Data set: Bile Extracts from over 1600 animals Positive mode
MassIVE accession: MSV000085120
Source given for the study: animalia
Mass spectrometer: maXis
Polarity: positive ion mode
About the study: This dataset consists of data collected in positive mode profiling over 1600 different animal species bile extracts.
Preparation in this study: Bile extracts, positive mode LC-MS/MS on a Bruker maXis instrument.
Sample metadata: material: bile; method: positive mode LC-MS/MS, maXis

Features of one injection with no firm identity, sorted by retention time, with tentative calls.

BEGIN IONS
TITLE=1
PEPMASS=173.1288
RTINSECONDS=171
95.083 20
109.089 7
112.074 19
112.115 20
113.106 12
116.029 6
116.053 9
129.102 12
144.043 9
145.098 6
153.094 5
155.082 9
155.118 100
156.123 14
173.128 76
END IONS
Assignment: Tentative composition C8H17N2O2+.
Peak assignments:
- 112.074 C6H10NO+ (C2H7NO lost)
- 113.106 C6H13N2+ (C2H4O2 lost)
- 129.102 C6H13N2O+ (C2H4O lost)
- 145.098 C6H13N2O2+ (C2H4 lost)
- 155.118 C8H15N2O+ (H2O lost)
- 173.128 C8H17N2O2+ precursor

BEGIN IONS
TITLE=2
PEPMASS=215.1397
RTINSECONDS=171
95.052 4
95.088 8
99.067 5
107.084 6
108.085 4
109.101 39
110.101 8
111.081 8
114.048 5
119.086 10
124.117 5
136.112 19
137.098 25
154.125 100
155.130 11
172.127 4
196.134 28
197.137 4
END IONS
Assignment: By mass alone: 136.112 C9H14N+, 119.086 C9H11+, 109.101 C8H13+.

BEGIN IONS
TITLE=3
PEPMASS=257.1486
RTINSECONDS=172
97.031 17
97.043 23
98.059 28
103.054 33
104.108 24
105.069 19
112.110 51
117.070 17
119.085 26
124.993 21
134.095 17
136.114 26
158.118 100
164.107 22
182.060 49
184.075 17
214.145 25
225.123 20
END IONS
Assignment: Mass differences fit CH4O to 225.123, HNCO to 214.145. By mass alone: 104.108 C5H14NO+. Commonly read as 104.108 (choline), though other structures fit.
